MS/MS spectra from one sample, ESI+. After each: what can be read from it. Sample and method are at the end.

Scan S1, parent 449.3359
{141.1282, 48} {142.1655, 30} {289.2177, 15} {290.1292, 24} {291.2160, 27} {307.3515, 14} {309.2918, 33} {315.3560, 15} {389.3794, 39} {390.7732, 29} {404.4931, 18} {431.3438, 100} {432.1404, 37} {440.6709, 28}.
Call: Ion formula probably C26H45N2O4+. This scan alone may not settle the call. Much of the strong signal is not assigned to this ion. Eluted at 867 s.

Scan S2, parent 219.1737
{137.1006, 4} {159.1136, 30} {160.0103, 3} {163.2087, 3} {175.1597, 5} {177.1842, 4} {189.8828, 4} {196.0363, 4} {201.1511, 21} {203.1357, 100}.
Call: Ion formula probably C15H23O+. This scan alone may not settle the call. Much of the strong signal is not assigned to this ion. Eluted at 858 s.

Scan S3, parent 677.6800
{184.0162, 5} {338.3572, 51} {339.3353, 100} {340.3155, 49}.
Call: Ion formula probably C44H87N2O2+. What was isolated is the M+2 isotope of that ion. Eluted at 827 s.

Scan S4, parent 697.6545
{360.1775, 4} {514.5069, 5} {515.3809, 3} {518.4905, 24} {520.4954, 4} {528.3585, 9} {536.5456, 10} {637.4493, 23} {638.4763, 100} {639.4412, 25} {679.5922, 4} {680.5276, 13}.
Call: Composition C44H86N2NaO2+; not identified further. Another ion of the same compound would help confirm this. Much of the strong signal is not assigned to this ion. Eluted at 831 s.

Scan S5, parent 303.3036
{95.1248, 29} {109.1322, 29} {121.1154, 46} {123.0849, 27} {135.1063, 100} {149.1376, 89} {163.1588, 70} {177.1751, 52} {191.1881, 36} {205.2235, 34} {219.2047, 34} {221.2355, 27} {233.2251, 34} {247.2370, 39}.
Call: Composition C22H39+; not identified further. This scan alone may not settle the call. Much of the strong signal is not assigned to this ion. Eluted at 827 s.

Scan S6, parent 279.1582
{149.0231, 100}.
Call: Likely formula C16H22O4 ([M+H]+, ion C16H23O4+). Eluted at 835 s.
Candidates for C16H22O4 [M+H]+, with the chance of each: Dibutyl phthalate, CCCCOC(=O)c1ccccc1C(=O)OCCCC (0.27) | Diisobutyl phthalate, CC(C)COC(=O)c1ccccc1C(=O)OCC(C)C (0.07) | Octyl hydrogen phthalate, CCCCCCCCOC(=O)c1ccccc1C(=O)O (0.06) | not listed (0.60)
Peak formulas, by exact mass: 149.0231 = C8H5O3+

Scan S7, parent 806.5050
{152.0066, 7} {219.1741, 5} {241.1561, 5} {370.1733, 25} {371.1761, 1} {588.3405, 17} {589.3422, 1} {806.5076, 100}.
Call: [M+Na]+ of C48H69N3O6; a weak lead is CC(C)Cc1cc(Cn2c(=O)n(Cc3cc(CC(C)C)c(O)c(C(C)(C)C)c3)c(=O)n(Cc3cc(CC(C)C)c(O)c(C(C)(C)C)c3)c2=O)cc(C(C)(C)C)c1O or something close to it. Eluted at 846 s.
Candidates for C48H69N3O6 [M+Na]+, with the chance of each: Irganox 3114, CC(C)(C)c1cc(Cn2c(=O)n(Cc3cc(C(C)(C)C)c(O)c(C(C)(C)C)c3)c(=O)n(Cc3cc(C(C)(C)C)c(O)c(C(C)(C)C)c3)c2=O)cc(C(C)(C)C)c1O (0.30) | CC(C)Cc1cc(Cn2c(=O)n(Cc3cc(CC(C)C)c(O)c(C(C)(C)C)c3)c(=O)n(Cc3cc(CC(C)C)c(O)c(C(C)(C)C)c3)c2=O)cc(C(C)(C)C)c1O (0.03) | not listed (0.67)
Peak formulas, by exact mass: 806.5076 = precursor | 370.1733 = C18H25N3NaO4+ | 241.1561 = C15H22NaO+ | 219.1741 = C15H23O+ | 152.0066 = C3H3N3NaO3+

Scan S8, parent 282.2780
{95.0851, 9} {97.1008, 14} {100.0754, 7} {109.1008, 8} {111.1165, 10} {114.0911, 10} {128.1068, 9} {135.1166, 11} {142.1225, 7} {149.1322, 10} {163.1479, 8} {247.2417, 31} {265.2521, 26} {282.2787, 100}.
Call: Tentatively the lipid FA 18:1 amide (C18H35NO, [M+H]+). Eluted at 832 s.
Peak formulas, by exact mass: 282.2787 = precursor | 265.2521 = C18H33O+ | 247.2417 = C18H31+ | 149.1322 = C11H17+ | 142.1225 = C8H16NO+ | 135.1166 = C10H15+ | 128.1068 = C7H14NO+ | 114.0911 = C6H12NO+ | 111.1165 = C8H15+ | 109.1008 = C8H13+ | 100.0754 = C5H10NO+ | 97.1008 = C7H13+ | 95.0851 = C7H11+

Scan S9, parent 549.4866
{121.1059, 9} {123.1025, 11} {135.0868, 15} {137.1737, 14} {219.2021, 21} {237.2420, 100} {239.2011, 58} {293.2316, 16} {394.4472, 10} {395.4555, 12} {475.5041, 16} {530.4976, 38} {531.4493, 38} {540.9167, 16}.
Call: Composition C35H65O4+; not identified further. This scan alone may not settle the call. Eluted at 882 s.

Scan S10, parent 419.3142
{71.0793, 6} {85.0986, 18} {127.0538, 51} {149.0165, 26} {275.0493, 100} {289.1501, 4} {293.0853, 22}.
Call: Ion formula probably C26H43O4+. Much of the strong signal is not assigned to this ion. Eluted at 845 s.

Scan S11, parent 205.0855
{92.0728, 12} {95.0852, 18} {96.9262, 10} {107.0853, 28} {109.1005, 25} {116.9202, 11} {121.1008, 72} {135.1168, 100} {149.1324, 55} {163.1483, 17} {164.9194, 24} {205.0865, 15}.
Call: Composition C12H13O3+; not identified further. This scan alone may not settle the call. Eluted at 823 s.

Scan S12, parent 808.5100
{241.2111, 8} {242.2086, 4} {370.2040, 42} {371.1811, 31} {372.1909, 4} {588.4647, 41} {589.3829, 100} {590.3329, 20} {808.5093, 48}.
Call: Ion formula probably C48H69N3NaO6+. What was isolated is the M+2 isotope of that ion. Eluted at 852 s.

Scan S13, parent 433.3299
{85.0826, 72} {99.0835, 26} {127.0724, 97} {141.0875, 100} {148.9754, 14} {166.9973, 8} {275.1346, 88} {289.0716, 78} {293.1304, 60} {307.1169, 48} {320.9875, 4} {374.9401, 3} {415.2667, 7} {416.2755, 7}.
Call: Ion formula probably C27H45O4+. This scan alone may not settle the call. Much of the strong signal is not assigned to this ion. Eluted at 839 s.

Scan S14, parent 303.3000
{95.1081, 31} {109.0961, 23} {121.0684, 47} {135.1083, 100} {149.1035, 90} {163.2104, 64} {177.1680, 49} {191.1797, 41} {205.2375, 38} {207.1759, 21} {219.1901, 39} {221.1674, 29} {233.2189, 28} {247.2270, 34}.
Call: Unassigned. Eluted at 836 s.

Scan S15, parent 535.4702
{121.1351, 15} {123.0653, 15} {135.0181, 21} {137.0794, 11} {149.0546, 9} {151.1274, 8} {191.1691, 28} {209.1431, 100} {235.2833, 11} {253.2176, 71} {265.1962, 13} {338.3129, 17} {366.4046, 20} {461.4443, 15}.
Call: Composition C34H63O4+; not identified further. This scan alone may not settle the call. Eluted at 828 s.

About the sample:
MS platform: LTQ Velos ETD
Sample: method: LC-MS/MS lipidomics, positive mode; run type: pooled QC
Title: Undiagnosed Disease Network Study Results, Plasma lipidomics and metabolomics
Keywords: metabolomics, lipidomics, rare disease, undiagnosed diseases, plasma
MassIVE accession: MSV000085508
